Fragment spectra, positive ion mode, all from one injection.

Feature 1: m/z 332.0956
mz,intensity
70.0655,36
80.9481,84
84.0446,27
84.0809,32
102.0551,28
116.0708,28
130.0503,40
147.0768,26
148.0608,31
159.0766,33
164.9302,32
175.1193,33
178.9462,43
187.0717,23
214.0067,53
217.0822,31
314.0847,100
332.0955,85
[M+Na]+ of C11H19NO9; a weak lead is N-acetylneuraminate, CC(=O)NC1C(O)CC(O)(C(=O)O)OC1C(O)C(O)CO or something close to it. It comes off at 0.3 min.

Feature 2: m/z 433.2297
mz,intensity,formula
70.0655,18,C4H8N+
72.0811,27,C4H10N+
84.0809,17,C5H10N+
86.0965,100,C5H12N+
106.9996,8,
116.0707,10,C5H10NO2+
159.0917,44,C10H11N2+
187.0875,12,C11H11N2O+
187.1079,38,C8H15N2O3+
188.1118,8,
215.1031,24,C9H15N2O4+
219.1343,31,C9H19N2O4+
223.0595,8,
241.0703,17,C11H13O6+
245.0920,11,
256.1078,9,
274.1188,21,
284.1022,10,
C18H33N4O8+; most likely C18H32N4O8 as [M+H]+. No structure assigned. Class: Polypeptides. A better scan would help confirm this. It comes off at 2.0 min.

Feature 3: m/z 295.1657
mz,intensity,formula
72.0812,7,C4H10N+
80.9480,10,
84.0809,18,C5H10N+
86.0967,9,C5H12N+
90.9768,9,
105.0338,11,C7H5O+
110.0716,6,
115.0756,6,C6H11O2+
116.0711,10,C5H10NO2+
123.0804,6,C8H11O+
130.0868,7,C6H12NO2+
133.1016,9,C10H13+
136.0761,100,C8H10NO+
147.0035,6,
150.0777,13,
161.0968,7,C11H13O+
163.0867,7,C9H11N2O+
295.1655,22,C15H23N2O4+ (precursor)
[M+H]+ of C15H22N2O4; a weak lead is H-Tyr-Ile-OH, CCC(C)C(NC(=O)C(N)Cc1ccc(O)cc1)C(=O)O or something close to it. Class: Carboxylic acids and derivatives. It comes off at 2.0 min.
Candidates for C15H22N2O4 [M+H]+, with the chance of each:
H-Tyr-Ile-OH, CCC(C)C(NC(=O)C(N)Cc1ccc(O)cc1)C(=O)O 19%
H-Tyr-Leu-OH, CC(C)CC(NC(=O)C(N)Cc1ccc(O)cc1)C(=O)O 7%
H-Leu-Tyr-OH, CC(C)CC(N)C(=O)NC(Cc1ccc(O)cc1)C(=O)O 4%
CC(C)CC(N)C(=O)OC(=O)C(N)Cc1ccc(O)cc1 3%
something else 67%

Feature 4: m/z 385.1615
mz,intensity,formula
70.0655,50,C4H8N+
72.0811,21,C4H10N+
84.0811,21,C5H10N+
86.0966,75,C5H12N+
91.8875,9,
91.8902,16,
116.0708,37,C5H10NO2+
123.0419,12,
123.1171,27,C9H15+
141.1279,21,C9H17O+
160.0759,20,C10H10NO+
181.0836,9,
183.0635,15,
188.0712,26,C11H10NO2+
189.0751,9,
206.0817,100,C11H12NO3+
207.0849,13,
255.1208,18,
C17H25N2O8+; most likely C17H21NO8 as [M+NH4]+. No structure assigned. A better scan would help confirm this. It comes off at 2.5 min.

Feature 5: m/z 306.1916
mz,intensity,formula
59.0496,10,C3H7O+
70.0655,54,C4H8N+
71.0689,11,
84.0809,11,C5H10N+
91.8893,10,
97.0649,63,C6H9O+
101.0600,24,C5H9O2+
109.0650,37,C7H9O+
112.0872,28,
115.0757,58,C6H11O2+
121.1015,14,C9H13+
123.0807,36,C8H11O+
125.0600,13,C7H9O2+
169.0862,100,
183.1020,23,
187.0969,17,C9H15O4+
211.0979,10,C11H15O4+ loss of C3H13NO2
306.1916,29,C14H28NO6+ (precursor)
Ion formula probably C14H28NO6+. Another ion of the same compound would help confirm this. It comes off at 2.6 min.

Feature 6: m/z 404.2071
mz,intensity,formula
57.0340,6,C3H5O+
69.0339,13,C4H5O+
71.0495,11,C4H7O+
80.9481,16,
93.0701,8,C7H9+
97.0649,22,C6H9O+
99.0442,16,C5H7O2+
99.0805,6,C6H11O+
105.0701,100,C8H9+
111.0444,7,C6H7O2+
121.0651,39,C8H9O+
121.1015,7,C9H13+
123.0807,12,C8H11O+
125.0963,6,C8H13O+
147.0654,7,C6H11O4+
159.0078,7,
204.2432,7,
362.6583,7,
Ion formula probably C22H30NO6+. It comes off at 4.4 min.
Candidates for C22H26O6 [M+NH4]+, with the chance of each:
Cc1ccc(C2OC3COC(c4ccc(C)cc4)OC3C(C(O)CO)O2)cc1 14%
something else 86%

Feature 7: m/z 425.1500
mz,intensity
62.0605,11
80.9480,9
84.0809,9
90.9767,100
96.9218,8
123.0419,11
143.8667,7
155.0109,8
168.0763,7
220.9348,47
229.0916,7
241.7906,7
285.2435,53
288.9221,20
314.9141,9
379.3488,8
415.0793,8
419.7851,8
Low-mass fragments fit 84.0809 C5H10N+, 62.0605 C2H8NO+. It comes off at 4.7 min.

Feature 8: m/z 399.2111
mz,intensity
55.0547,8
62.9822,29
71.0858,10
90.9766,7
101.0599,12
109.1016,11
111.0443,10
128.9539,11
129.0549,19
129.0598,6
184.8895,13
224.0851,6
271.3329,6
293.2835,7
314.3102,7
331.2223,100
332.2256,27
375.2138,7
Low-mass fragments fit 129.0549 C6H9O3+, 111.0443 C6H7O2+, 109.1016 C8H13+, 101.0599 C5H9O2+, 71.0858 C5H11+, 55.0547 C4H7+. It comes off at 6.3 min.

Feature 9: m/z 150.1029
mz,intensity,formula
67.0295,100,C3H3N2+ loss of C5H9N
68.0265,3,
68.0328,13,
68.0498,5,C4H6N+ loss of C4H6N2
69.0451,5,C3H5N2+ loss of C5H7N
81.0449,3,
97.0762,3,
107.0606,7,C6H7N2+ loss of C2H5N
108.0558,4,C5H6N3+ loss of C3H6
108.0684,6,
109.0637,4,
109.0763,13,C6H9N2+ loss of C2H3N
110.0715,9,C5H8N3+ loss of C3H4
111.0793,7,
122.0716,5,C6H8N3+ loss of C2H4
124.0873,3,
134.0717,4,C7H8N3+ loss of CH4
150.1029,16,C8H12N3+ (precursor)
Ion formula probably C8H12N3+. Possibly formed in the source. It comes off at 8.0 min.

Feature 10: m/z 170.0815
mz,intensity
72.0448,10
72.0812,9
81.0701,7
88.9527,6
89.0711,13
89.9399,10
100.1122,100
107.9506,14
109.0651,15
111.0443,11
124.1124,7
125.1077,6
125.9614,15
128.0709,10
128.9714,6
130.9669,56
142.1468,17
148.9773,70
The ion is C8H12NO3+. A better scan would help confirm this. Some main peaks are unassigned, so the spectrum may be mixed. It comes off at 9.3 min.

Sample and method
Source: Mus musculus
Acquired on: Q Exactive
Sample: treatment: mono-colonized with Bacteroides thetatiotaomicron; material: feces
Data set: Mono-Colonized GF Reporter Mice
Keywords: Germ-free, Mouse
